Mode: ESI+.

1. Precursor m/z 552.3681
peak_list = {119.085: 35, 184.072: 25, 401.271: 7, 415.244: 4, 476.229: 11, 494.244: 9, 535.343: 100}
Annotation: Precursor loses NH3 to 535.343. Fragments with one fitting formula: 119.085 C9H11+. Formula: undetermined. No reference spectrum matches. It comes off at 186 s.

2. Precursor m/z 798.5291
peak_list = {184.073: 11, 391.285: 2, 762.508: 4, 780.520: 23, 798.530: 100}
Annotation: Precursor loses H2O to 780.520, 2 H2O to 762.508. Formula: undetermined. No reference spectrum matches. It comes off at 187 s.

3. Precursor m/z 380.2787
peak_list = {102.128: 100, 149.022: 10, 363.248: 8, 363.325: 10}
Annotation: Fragments with one fitting formula: 102.128 C6H16N+. Formula candidates: C22H38NO4+, score 0.15. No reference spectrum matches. It comes off at 188 s.

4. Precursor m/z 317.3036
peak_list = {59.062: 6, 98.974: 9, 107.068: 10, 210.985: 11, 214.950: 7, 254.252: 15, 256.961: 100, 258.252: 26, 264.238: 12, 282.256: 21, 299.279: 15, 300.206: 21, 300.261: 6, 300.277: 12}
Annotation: Precursor loses NH3 to 300.277. Formula: undetermined. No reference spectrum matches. It comes off at 200 s.

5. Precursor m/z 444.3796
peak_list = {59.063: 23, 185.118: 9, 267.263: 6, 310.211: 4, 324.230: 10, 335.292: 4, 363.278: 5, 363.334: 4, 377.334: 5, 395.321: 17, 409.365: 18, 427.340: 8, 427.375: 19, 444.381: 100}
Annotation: Formula: undetermined. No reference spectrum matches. It comes off at 201 s.

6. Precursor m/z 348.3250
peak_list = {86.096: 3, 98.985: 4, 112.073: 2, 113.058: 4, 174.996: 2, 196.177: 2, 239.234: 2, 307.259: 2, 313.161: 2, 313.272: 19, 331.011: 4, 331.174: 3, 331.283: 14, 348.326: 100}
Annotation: Fragments with one fitting formula: 86.096 C5H12N+. Formula: undetermined. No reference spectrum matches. It comes off at 213 s.

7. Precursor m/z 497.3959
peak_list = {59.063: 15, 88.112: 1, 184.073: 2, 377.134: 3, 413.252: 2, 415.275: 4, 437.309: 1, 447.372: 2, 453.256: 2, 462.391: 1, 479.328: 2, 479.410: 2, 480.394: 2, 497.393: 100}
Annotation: Ion formula C28H53N2O5+; adduct and structure open. Another ion of the same compound would help confirm this. It comes off at 240 s.

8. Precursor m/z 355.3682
peak_list = {303.305: 11, 321.316: 19, 338.342: (100, "C22H44NO+")}
Annotation: Tentative composition C22H47N2O+. It comes off at 272 s.

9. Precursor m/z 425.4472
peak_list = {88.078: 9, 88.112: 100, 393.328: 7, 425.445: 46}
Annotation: Fragments with one fitting formula: 88.112 C5H14N+. Formula candidates: C27H57N2O+, score 0.33. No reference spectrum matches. It comes off at 272 s.

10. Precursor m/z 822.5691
peak_list = {184.073: (18, "C5H15NO4P+"), 681.513: (3, "C43H69O6+"), 804.554: (68, "C46H79NO8P+"), 822.562: (100, "precursor")}
Annotation: Ion C46H81NO9P+, likely [M+H]+ of C46H80NO9P; structure open. Class: Glycerophospholipids. It comes off at 281 s.

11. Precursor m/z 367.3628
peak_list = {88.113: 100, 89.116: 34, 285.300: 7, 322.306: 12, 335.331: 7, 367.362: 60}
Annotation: Precursor loses C2H7N to 322.306. Fragments with one fitting formula: 88.113 C5H14N+. Formula: undetermined. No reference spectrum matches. It comes off at 305 s.

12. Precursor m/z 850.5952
peak_list = {184.073: (15, "C5H15NO4P+"), 573.486: (4, "C37H65O4+"), 667.472: (3, "C38H68O7P+"), 832.586: (70, "C48H83NO8P+"), 850.593: (100, "precursor")}
Annotation: Likely the lipid PC 40:6;O (C48H84NO9P, [M+H]+). It comes off at 309 s.

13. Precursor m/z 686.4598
peak_list = {149.023: (27, "C8H5O3+"), 167.033: 5, 205.086: (7, "C12H13O3+"), 279.160: (35, "C16H23O4+"), 391.283: (100, "C24H39O4+"), 408.305: 5, 545.453: (8, "C35H61O4+"), 645.307: 4}
Annotation: Tentative composition C40H64NO8+. Another ion of the same compound would help confirm this. It comes off at 311 s.

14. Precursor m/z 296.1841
peak_list = {149.023: (100, "C8H5O3+"), 205.085: 19, 279.159: (22, "C16H23O4+")}
Annotation: Likely Dibutyl phthalate, CCCCOC(=O)c1ccccc1C(=O)OCCCC or a close isomer (C16H22O4, [M+NH4]+). Class: Benzene and substituted derivatives. It comes off at 318 s.
Candidates for C16H22O4 [M+NH4]+, with the chance of each: Dibutyl phthalate, CCCCOC(=O)c1ccccc1C(=O)OCCCC: 0.45 | Diisobutyl phthalate, CC(C)COC(=O)c1ccccc1C(=O)OCC(C)C: 0.03 | not listed: 0.52

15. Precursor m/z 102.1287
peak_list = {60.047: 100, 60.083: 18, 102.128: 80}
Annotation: Tentative composition C6H16N+. It comes off at 325 s.

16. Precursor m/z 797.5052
peak_list = {184.075: (10, "C12H10NO+"), 385.273: 68, 386.275: 79, 450.299: (13, "C22H45NO6P+"), 526.294: (72, "C27H45NO7P+"), 527.297: 100, 550.324: 8, 624.511: (13, "C37H71NO4P+"), 625.513: 23, 683.397: 5, 683.419: (5, "C39H60N2O6P+"), 765.528: 24, 778.534: 8}
Annotation: Tentatively the lipid PS 36:6 (C42H70NO10P, [M+NH4]+). It comes off at 331 s.

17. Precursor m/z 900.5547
peak_list = {695.514: 1, 717.483: 16, 841.478: (14, "C49H71NaO8P+"), 900.555: (100, "precursor")}
Annotation: Likely the lipid PC 44:12 (C52H80NO8P, [M+Na]+). It comes off at 337 s.

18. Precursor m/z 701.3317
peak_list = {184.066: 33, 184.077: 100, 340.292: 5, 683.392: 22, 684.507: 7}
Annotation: Formula candidates: C40H44F3N4O4+, score 0.57; C43H43F2N4O3+, score 0.37. Top candidate: [M+H]+ of C40H43F3N4O4. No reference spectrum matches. It comes off at 354 s.

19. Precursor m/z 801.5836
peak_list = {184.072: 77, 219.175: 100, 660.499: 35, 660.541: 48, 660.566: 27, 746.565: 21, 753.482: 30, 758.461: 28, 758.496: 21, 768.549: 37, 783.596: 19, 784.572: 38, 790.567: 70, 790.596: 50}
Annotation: Precursor loses C2H8NO4P to 660.566. Formula: undetermined. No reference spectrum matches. It comes off at 388 s.

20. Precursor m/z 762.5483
peak_list = {184.073: (100, "C5H15NO4P+"), 185.076: 36, 186.078: 15, 378.277: 24, 385.274: (51, "C25H37O3+"), 621.523: (15, "C42H69O3+"), 760.151: 7}
Annotation: Tentative composition C44H77NO7P+. It comes off at 410 s.

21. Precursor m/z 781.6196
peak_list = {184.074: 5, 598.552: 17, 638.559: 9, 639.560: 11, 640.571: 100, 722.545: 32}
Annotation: Ion formula C43H87N2NaO6P+; adduct and structure open. It comes off at 435 s.

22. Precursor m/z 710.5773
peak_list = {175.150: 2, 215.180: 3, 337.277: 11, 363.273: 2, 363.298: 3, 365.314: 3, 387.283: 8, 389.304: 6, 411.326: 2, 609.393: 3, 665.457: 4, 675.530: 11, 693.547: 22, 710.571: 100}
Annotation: Precursor loses NH3 to 693.547. Formula: undetermined. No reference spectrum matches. It comes off at 449 s.

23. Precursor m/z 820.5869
peak_list = {184.073: (22, "C5H15NO4P+"), 679.568: (100, "C45H75O4+"), 762.602: 68}
Annotation: Tentative composition C47H83NO8P+. It comes off at 449 s.

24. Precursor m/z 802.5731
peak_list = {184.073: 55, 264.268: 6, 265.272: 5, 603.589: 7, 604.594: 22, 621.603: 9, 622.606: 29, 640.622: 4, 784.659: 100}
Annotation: Ion formula C45H82NNaO7P+; adduct and structure open. Another ion of the same compound would help confirm this. It comes off at 463 s.

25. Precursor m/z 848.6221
peak_list = {184.072: (17, "C5H15NO4P+"), 651.533: 100, 707.598: (25, "C47H79O4+"), 790.561: 5, 790.625: (32, "C48H87O6P+•"), 792.551: (59, "C45H79NO8P+")}
Annotation: Tentative composition C49H87NO8P+. It comes off at 465 s.

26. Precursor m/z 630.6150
peak_list = {252.274: 2, 264.268: (26, "C18H34N+"), 282.279: (6, "C18H36NO+"), 352.360: 2, 595.487: 1, 600.603: 2, 612.611: 7, 630.617: (100, "precursor")}
Annotation: Tentative composition C42H80NO2+. A better scan would help confirm this. It comes off at 474 s.

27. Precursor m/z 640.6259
peak_list = {266.285: (8, "C18H36N+"), 284.295: (6, "C18H38NO+"), 339.293: 13, 340.292: 26, 341.295: 16, 604.593: 7, 605.542: 41, 620.632: 5, 622.613: (100, "C40H80NO3+"), 623.539: 5, 623.555: 4}
Annotation: Tentatively the lipid Cer 40:0;O3 (C40H81NO4, [M+H]+). It comes off at 474 s.

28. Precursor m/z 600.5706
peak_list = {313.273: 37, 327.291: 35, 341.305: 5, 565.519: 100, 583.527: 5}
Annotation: Tentative composition C38H75NNaO2+. Another ion of the same compound would help confirm this. It comes off at 483 s.

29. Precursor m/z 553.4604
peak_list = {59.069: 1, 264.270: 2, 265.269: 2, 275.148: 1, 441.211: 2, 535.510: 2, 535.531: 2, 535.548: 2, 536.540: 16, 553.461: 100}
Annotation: Ion formula C35H62NaO3+; adduct and structure open. Another ion of the same compound would help confirm this. It comes off at 489 s.

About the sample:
Species: Mus musculus
Material: tibialis anterior skeletal muscle
Genotype: wild type
Method: positive mode
Title: Metabolomics Workbench ST000753 - GNPS - Comparison of the metabolome and lipidome of wild type and mdx/mTR mice
MassIVE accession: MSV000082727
